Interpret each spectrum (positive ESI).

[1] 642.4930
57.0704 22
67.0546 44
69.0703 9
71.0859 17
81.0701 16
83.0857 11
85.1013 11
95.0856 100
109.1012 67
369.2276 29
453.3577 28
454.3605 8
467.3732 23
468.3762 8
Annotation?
Ion C36H68NO8+, likely [M+NH4]+ of C36H64O8; structure open. Likely class: Glycerolipids. Retention time: 445 s.
Annotated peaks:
  467.3732 C28H51O5+
  453.3577 C27H49O5+
  369.2276 C20H33O6+
  109.1012 C8H13+
  95.0856 C7H11+
  85.1013 C6H13+
  83.0857 C6H11+
  81.0701 C6H9+
  71.0859 C5H11+
  69.0703 C5H9+
  67.0546 C5H7+
  57.0704 C4H9+

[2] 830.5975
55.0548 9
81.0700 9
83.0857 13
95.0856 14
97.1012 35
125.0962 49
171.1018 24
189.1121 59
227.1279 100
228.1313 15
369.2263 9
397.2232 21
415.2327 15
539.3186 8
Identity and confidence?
Best ion formula, uncertain: C45H84NO12+. Retention time: 446 s.
Annotated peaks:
  415.2327 C21H35O8+
  397.2232 C21H33O7+
  369.2263 C20H33O6+
  227.1279 C12H19O4+
  189.1121 C9H17O4+
  171.1018 C9H15O3+
  125.0962 C8H13O+
  97.1012 C7H13+
  95.0856 C7H11+
  83.0857 C6H11+
  81.0700 C6H9+
  55.0548 C4H7+

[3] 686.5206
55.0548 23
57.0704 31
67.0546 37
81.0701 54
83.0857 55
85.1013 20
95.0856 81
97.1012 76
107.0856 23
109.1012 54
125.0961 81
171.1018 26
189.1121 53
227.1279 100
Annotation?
Best ion formula, uncertain: C38H72NO9+. Retention time: 447 s.
Annotated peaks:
  227.1279 C12H19O4+
  189.1121 C9H17O4+
  171.1018 C9H15O3+
  125.0961 C8H13O+
  109.1012 C8H13+
  107.0856 C8H11+
  97.1012 C7H13+
  95.0856 C7H11+
  85.1013 C6H13+
  83.0857 C6H11+
  81.0701 C6H9+
  67.0546 C5H7+
  57.0704 C4H9+
  55.0548 C4H7+

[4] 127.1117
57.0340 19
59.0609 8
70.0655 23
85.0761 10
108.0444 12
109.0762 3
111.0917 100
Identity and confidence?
Fragments with one fitting formula: 111.0917 C6H11N2+, 85.0761 C4H9N2+, 70.0655 C4H8N+, 59.0609 C2H7N2+, 57.0340 C3H5O+. No formula scored well. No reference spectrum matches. Retention time: 448 s.

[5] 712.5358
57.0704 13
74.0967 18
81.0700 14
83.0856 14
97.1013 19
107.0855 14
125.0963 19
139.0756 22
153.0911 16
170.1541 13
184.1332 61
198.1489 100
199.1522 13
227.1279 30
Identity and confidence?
Ranked ion formulas (unconfirmed): C40H74NO9+ 0.88. Top candidate: [M+H]+ of C40H73NO9. Assuming C40H74NO9+: main product ions: 227.1279 C12H19O4+, 198.1489 C11H20NO2+, 184.1332 C10H18NO2+, 170.1541 C10H20NO+, 153.0911 C9H13O2+, 139.0756 C8H11O2+, 125.0963 C8H13O+, 107.0855 C8H11+, 97.1013 C7H13+, 83.0856 C6H11+, 81.0700 C6H9+, 74.0967 C4H12N+, 57.0704 C4H9+. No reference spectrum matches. Retention time: 448 s.

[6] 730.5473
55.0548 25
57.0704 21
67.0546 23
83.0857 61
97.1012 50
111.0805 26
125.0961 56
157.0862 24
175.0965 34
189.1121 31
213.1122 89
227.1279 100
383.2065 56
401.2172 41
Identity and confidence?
Ranked ion formulas (unconfirmed): C40H76NO10+ 0.81. Assuming C40H76NO10+: assigned ions: 401.2172 C20H33O8+, 383.2065 C20H31O7+, 227.1279 C12H19O4+, 213.1122 C11H17O4+, 189.1121 C9H17O4+, 175.0965 C8H15O4+, 157.0862 C8H13O3+, 125.0961 C8H13O+, 111.0805 C7H11O+, 97.1012 C7H13+, 83.0857 C6H11+, 67.0546 C5H7+, 57.0704 C4H9+, 55.0548 C4H7+. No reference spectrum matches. Retention time: 452 s.

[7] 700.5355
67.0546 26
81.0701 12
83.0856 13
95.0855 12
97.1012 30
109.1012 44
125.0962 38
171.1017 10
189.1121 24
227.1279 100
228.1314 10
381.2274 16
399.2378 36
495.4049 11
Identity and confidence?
Ranked ion formulas (unconfirmed): C39H74NO9+ 0.85. Top candidate: [M+H]+ of C39H73NO9. Assuming C39H74NO9+: assigned ions: 495.4049 C30H55O5+, 399.2378 C21H35O7+, 381.2274 C21H33O6+, 227.1279 C12H19O4+, 189.1121 C9H17O4+, 171.1017 C9H15O3+, 125.0962 C8H13O+, 109.1012 C8H13+, 97.1012 C7H13+, 95.0855 C7H11+, 83.0856 C6H11+, 81.0701 C6H9+, 67.0546 C5H7+. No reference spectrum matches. Retention time: 453 s.

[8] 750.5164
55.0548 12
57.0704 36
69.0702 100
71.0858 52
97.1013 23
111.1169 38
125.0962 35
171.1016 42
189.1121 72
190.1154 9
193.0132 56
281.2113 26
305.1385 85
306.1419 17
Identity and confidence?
Ranked ion formulas (unconfirmed): C42H72NO10+ 0.60. Top candidate: [M+H]+ of C42H71NO10. Assuming C42H72NO10+: peaks explained: 305.1385 C17H21O5+, 281.2113 C17H29O3+, 193.0132 C9H5O5+, 189.1121 C9H17O4+, 171.1016 C9H15O3+, 125.0962 C8H13O+, 111.1169 C8H15+, 97.1013 C7H13+, 71.0858 C5H11+, 69.0702 C5H9+, 57.0704 C4H9+, 55.0548 C4H7+. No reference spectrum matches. Retention time: 454 s.

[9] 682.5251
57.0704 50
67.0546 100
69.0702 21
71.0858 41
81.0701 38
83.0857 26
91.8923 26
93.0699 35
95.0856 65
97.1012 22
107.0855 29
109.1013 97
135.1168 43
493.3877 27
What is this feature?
Ranked ion formulas (unconfirmed): C39H72NO8+ 0.85. Top candidate: [M+H]+ of C39H71NO8. Assuming C39H72NO8+: peaks explained: 493.3877 C30H53O5+, 135.1168 C10H15+, 109.1013 C8H13+, 107.0855 C8H11+, 97.1012 C7H13+, 95.0856 C7H11+, 93.0699 C7H9+, 83.0857 C6H11+, 81.0701 C6H9+, 71.0858 C5H11+, 69.0702 C5H9+, 67.0546 C5H7+, 57.0704 C4H9+. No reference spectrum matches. Retention time: 455 s.

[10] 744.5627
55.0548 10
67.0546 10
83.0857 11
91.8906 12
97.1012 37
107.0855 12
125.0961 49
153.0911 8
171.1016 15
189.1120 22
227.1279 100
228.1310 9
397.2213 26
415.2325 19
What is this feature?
Best ion formula, uncertain: C41H78NO10+. Retention time: 457 s.
Annotated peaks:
  415.2325 C21H35O8+
  397.2213 C21H33O7+
  227.1279 C12H19O4+
  189.1120 C9H17O4+
  171.1016 C9H15O3+
  153.0911 C9H13O2+
  125.0961 C8H13O+
  107.0855 C8H11+
  97.1012 C7H13+
  83.0857 C6H11+
  67.0546 C5H7+
  55.0548 C4H7+

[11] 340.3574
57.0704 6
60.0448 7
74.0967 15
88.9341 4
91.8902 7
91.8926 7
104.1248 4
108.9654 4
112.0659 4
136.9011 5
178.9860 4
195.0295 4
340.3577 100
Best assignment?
Best ion formula, uncertain: C22H46NO+. Retention time: 458 s.

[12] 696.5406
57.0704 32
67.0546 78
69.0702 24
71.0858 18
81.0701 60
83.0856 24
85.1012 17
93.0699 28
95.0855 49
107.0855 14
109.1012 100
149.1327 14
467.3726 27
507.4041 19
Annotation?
Best ion formula, uncertain: C40H74NO8+. Retention time: 460 s.
Annotated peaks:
  507.4041 C31H55O5+
  467.3726 C28H51O5+
  149.1327 C11H17+
  109.1012 C8H13+
  107.0855 C8H11+
  95.0855 C7H11+
  93.0699 C7H9+
  85.1012 C6H13+
  83.0856 C6H11+
  81.0701 C6H9+
  71.0858 C5H11+
  69.0702 C5H9+
  67.0546 C5H7+
  57.0704 C4H9+

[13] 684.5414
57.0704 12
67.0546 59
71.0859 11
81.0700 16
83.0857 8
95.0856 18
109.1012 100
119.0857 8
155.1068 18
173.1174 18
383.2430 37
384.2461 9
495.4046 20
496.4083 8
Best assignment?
Best ion formula, uncertain: C39H74NO8+. Retention time: 465 s.
Annotated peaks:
  495.4046 C30H55O5+
  383.2430 C21H35O6+
  173.1174 C9H17O3+
  155.1068 C9H15O2+
  119.0857 C9H11+
  109.1012 C8H13+
  95.0856 C7H11+
  83.0857 C6H11+
  81.0700 C6H9+
  71.0859 C5H11+
  67.0546 C5H7+
  57.0704 C4H9+

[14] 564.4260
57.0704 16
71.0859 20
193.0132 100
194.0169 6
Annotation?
[M+NH4]+ of C33H54O6; a weak lead is tris(6-methylheptyl) benzene-1,2,4-tricarboxylate, CC(C)CCCCCOC(=O)c1ccc(C(=O)OCCCCCC(C)C)c(C(=O)OCCCCCC(C)C)c1 or something close to it. Retention time: 481 s.
Possible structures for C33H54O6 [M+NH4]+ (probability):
  Tris(2-ethylhexyl)trimellitate, CCCCC(CC)COC(=O)c1ccc(C(=O)OCC(CC)CCCC)c(C(=O)OCC(CC)CCCC)c1 (0.30)
  tris(6-methylheptyl) benzene-1,2,4-tricarboxylate, CC(C)CCCCCOC(=O)c1ccc(C(=O)OCCCCCC(C)C)c(C(=O)OCCCCCC(C)C)c1 (0.19)
  trioctyl benzene-1,2,4-tricarboxylate, CCCCCCCCOC(=O)c1ccc(C(=O)OCCCCCCCC)c(C(=O)OCCCCCCCC)c1 (0.16)
  tris(2-ethylhexyl) benzene-1,2,3-tricarboxylate, CCCCC(CC)COC(=O)c1cccc(C(=O)OCC(CC)CCCC)c1C(=O)OCC(CC)CCCC (0.06)
  tris(6-methylheptyl) benzene-1,2,3-tricarboxylate, CC(C)CCCCCOC(=O)c1cccc(C(=O)OCCCCCC(C)C)c1C(=O)OCCCCCC(C)C (0.05)
  not listed (0.24)
Annotated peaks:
  193.0132 C9H5O5+
  71.0859 C5H11+
  57.0704 C4H9+

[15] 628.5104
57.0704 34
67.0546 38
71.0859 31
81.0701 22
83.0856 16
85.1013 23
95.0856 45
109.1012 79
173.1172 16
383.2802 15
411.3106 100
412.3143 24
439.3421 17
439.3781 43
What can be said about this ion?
Fragments with one fitting formula: 173.1172 C9H17O3+, 109.1012 C8H13+, 95.0856 C7H11+, 85.1013 C6H13+, 83.0856 C6H11+, 81.0701 C6H9+, 71.0859 C5H11+, 67.0546 C5H7+, 57.0704 C4H9+. No formula scored well. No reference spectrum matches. Retention time: 483 s.

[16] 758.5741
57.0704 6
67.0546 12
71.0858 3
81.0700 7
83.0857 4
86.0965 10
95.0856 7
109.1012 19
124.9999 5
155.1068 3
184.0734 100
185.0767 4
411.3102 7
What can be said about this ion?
Fragments with one fitting formula: 109.1012 C8H13+, 95.0856 C7H11+, 86.0965 C5H12N+, 81.0700 C6H9+, 67.0546 C5H7+, 57.0704 C4H9+. No formula scored well. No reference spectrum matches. Retention time: 486 s.

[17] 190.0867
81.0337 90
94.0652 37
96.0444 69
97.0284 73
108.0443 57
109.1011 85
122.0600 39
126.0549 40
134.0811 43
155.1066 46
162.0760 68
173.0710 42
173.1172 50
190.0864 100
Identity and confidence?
Best ion formula, uncertain: C11H12NO2+. A better scan would help confirm this. Retention time: 532 s.

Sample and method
Sample origin: Homo sapiens
MS platform: Q Exactive
Sample: material: human milk
Repository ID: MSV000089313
